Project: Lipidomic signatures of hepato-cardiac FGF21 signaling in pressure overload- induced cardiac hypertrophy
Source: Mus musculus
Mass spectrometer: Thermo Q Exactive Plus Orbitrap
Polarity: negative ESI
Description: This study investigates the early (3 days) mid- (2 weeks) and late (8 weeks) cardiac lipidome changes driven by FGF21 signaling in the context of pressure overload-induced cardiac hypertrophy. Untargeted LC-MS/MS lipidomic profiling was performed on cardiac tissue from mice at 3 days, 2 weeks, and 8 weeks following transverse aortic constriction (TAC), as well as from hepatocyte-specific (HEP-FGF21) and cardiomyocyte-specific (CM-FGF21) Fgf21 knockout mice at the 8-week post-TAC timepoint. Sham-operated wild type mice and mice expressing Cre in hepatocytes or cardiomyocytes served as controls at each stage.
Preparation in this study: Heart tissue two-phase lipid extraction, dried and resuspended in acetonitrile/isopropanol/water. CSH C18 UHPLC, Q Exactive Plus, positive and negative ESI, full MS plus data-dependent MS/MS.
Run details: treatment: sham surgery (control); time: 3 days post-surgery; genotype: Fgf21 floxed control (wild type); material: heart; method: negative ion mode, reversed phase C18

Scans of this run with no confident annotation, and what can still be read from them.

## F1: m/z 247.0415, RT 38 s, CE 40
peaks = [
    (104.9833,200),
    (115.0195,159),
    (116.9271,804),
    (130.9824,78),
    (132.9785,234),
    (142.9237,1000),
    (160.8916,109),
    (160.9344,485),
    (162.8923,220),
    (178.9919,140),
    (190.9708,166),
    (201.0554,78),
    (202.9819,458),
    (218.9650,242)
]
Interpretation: Likely inorganic or metal-containing ion. Estimated probability 0.65. The spectrum may be mixed.

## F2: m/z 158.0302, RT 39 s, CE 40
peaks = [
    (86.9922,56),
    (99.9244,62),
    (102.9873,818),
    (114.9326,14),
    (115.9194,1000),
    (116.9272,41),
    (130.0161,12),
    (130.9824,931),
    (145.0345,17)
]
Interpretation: Likely inorganic or metal-containing ion. Estimated probability 0.65. The spectrum may be mixed.

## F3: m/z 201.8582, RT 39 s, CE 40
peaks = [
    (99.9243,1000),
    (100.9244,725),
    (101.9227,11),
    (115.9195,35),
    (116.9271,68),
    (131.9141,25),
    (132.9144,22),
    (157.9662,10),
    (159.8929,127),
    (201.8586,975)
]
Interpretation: Likely inorganic or metal-containing ion. Estimated probability 0.80. The spectrum may be mixed.

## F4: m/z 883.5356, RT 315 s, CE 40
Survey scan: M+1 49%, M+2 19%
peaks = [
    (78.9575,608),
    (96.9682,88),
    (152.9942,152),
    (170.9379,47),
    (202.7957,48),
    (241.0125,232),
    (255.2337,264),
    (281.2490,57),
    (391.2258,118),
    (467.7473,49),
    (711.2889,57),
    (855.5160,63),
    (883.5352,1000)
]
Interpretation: Best ion formula, uncertain: C47H80O13P-.

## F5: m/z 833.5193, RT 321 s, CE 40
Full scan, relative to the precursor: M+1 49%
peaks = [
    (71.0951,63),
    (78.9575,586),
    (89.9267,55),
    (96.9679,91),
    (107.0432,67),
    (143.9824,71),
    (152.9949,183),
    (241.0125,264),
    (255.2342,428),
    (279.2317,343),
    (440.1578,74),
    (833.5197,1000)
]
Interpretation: Composition C43H78O13P-; not identified further. This scan alone may not settle the call.

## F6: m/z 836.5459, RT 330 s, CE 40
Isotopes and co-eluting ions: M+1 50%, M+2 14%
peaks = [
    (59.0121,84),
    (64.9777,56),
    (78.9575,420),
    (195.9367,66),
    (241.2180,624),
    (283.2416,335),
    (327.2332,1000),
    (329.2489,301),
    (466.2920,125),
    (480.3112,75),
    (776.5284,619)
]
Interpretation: Best ion formula, uncertain: C46H79NO10P-.

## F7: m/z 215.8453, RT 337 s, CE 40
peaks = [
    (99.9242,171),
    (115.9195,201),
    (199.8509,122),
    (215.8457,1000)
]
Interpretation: Likely inorganic or metal-containing ion. Estimated probability 0.80.

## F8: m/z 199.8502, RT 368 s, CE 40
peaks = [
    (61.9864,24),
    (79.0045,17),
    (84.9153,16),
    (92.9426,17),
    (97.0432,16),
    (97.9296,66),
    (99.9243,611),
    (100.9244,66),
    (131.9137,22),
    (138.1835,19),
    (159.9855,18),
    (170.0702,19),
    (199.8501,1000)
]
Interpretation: Likely inorganic or metal-containing ion. Estimated probability 0.80.

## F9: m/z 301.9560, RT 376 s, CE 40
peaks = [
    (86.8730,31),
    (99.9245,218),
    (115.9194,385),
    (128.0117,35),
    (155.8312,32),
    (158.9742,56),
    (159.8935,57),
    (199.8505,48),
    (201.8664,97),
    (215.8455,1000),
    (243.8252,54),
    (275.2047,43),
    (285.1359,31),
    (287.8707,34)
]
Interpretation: Likely inorganic or metal-containing ion. Estimated probability 0.80.

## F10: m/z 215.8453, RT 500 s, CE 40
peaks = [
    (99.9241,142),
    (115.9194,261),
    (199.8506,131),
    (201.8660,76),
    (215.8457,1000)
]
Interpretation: Likely inorganic or metal-containing ion. Estimated probability 0.80.

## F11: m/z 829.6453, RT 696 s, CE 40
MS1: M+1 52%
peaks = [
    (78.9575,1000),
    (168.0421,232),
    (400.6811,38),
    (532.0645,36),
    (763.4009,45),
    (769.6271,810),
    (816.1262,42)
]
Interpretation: Composition C46H90N2O8P-; not identified further.

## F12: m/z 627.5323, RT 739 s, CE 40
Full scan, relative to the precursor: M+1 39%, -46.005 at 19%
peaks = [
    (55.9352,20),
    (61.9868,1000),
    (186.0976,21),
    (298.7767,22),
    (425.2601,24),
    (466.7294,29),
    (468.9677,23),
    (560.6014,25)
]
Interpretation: Likely inorganic or metal-containing ion. Estimated probability 0.65.

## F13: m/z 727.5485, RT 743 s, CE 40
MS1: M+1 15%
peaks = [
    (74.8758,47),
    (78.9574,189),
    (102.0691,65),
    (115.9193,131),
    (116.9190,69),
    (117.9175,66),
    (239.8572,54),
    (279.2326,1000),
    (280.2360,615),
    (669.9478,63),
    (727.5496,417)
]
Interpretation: Probably PE O-36:3, C41H78NO7P, as [M-H]-. What was isolated is the M+1 isotope of that ion. Estimated probability 0.90.

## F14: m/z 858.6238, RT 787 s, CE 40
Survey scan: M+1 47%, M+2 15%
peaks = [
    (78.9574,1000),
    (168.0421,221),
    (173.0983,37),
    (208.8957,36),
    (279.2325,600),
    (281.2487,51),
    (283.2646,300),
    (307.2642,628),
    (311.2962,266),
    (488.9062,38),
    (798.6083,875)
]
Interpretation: Composition C47H89NO10P-; not identified further.

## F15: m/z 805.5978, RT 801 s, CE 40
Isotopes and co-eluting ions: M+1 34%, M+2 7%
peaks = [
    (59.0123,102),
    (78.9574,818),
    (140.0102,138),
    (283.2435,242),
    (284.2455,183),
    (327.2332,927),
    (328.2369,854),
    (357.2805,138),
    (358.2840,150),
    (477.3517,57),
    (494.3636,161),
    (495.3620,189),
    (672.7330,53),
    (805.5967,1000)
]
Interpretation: Composition C47H83NO7P-; not identified further. What was isolated is the M+1 isotope of that ion.
